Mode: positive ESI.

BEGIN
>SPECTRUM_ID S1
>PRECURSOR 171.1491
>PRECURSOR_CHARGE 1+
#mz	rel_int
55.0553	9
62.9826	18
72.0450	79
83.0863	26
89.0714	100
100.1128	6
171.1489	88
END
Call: C9H19N2O+; most likely C9H18N2O as [M+H]+. No structure assigned. Estimated probability 0.89. RT 13.0 min.
Chance of each structure for C9H18N2O [M+H]+: 3-Cyclohexyl-1,1-dimethylurea, CN(C)C(=O)NC1CCCCC1: 0.19 | something else: 0.81
Annotated peaks: 55.0553 C4H7+ | 72.0450 C3H6NO+ loss of C6H13N | 83.0863 C6H11+ loss of C3H8N2O | 89.0714 C3H9N2O+ loss of C6H10 | 100.1128 C6H14N+ loss of C3H5NO | 171.1489 precursor

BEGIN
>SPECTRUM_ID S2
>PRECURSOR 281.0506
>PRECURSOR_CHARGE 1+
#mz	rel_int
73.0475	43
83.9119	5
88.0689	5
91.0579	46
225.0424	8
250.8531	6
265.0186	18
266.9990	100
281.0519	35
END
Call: Reads as siloxane background ion. Estimated probability 0.95. RT 13.1 min.

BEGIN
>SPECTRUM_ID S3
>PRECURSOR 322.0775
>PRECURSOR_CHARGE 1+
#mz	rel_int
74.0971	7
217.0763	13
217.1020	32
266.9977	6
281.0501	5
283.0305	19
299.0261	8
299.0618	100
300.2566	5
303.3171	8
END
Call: Reads as siloxane background ion. Estimated probability 0.95. RT 13.1 min.

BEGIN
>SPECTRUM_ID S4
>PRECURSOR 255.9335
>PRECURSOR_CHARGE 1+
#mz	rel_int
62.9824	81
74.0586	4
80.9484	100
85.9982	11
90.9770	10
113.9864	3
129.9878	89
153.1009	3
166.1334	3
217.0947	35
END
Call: Reads as inorganic or metal-containing ion. Estimated probability 0.80. RT 12.8 min.

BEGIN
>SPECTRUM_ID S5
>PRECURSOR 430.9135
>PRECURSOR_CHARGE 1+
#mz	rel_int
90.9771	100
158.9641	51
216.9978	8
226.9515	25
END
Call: Probably not a sample metabolite as such: salt cluster ion, C6H6O12Na7+. Estimated probability 0.84. RT 13.0 min.

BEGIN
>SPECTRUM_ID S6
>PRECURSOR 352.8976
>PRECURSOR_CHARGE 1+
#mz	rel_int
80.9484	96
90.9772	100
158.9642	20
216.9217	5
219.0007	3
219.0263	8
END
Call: Reads as inorganic or metal-containing ion. Estimated probability 0.80. RT 13.0 min.

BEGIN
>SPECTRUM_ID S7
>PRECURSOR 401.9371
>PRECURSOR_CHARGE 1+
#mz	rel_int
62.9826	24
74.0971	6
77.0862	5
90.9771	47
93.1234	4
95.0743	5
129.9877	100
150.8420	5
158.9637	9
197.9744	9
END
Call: Reads as inorganic or metal-containing ion. Estimated probability 0.80. RT 12.8 min.

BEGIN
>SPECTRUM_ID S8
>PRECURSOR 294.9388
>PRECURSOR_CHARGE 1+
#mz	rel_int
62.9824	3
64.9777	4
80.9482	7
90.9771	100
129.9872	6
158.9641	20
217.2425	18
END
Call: Reads as inorganic or metal-containing ion. Estimated probability 0.80. RT 13.0 min.

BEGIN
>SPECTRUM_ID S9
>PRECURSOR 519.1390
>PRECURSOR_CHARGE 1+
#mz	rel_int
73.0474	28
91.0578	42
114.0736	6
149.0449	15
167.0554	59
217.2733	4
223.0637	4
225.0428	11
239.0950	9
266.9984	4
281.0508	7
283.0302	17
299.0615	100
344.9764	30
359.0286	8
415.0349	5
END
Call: Reads as siloxane background ion. Estimated probability 0.95. RT 13.1 min.

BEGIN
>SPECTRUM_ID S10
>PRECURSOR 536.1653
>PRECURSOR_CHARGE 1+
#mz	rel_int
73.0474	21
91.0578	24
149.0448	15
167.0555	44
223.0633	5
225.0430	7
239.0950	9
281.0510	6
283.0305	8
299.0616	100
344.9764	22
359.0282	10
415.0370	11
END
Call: Reads as siloxane background ion. Estimated probability 0.95. RT 13.1 min.

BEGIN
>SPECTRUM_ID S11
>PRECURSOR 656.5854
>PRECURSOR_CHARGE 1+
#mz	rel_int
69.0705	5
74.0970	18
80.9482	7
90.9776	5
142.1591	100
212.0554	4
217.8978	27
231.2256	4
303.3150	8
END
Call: By mass alone: 142.1591 C9H20N+, 74.0970 C4H12N+. RT 12.8 min.

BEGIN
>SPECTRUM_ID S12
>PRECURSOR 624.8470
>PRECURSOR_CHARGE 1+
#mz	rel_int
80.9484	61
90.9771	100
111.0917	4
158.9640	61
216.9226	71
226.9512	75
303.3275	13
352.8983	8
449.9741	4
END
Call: Reads as inorganic or metal-containing ion. Estimated probability 0.80. RT 13.1 min.

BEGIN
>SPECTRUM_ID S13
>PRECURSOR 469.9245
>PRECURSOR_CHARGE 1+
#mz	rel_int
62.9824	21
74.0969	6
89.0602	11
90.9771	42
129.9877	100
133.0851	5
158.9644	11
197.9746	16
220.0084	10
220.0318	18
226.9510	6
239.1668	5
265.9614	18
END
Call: Reads as inorganic or metal-containing ion. Estimated probability 0.80. RT 12.6 min.

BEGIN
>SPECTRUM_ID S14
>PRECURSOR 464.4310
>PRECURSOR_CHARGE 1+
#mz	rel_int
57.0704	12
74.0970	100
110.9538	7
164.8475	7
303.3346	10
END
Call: By mass alone: 74.0970 C4H12N+, 57.0704 C4H9+. RT 12.8 min.

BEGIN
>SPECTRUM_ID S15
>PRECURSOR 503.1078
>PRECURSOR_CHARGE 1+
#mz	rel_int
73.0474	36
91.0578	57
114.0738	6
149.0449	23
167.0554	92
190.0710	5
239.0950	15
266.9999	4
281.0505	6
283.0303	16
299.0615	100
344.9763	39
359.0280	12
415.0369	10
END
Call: Reads as siloxane background ion. Estimated probability 0.95. RT 13.1 min.

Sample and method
Source given for the study: environmental samples
Mass spectrometer: Q Exactive
Setting: shipboard incubation experiment
Method: LC-MS/MS positive mode, Q Exactive
Material: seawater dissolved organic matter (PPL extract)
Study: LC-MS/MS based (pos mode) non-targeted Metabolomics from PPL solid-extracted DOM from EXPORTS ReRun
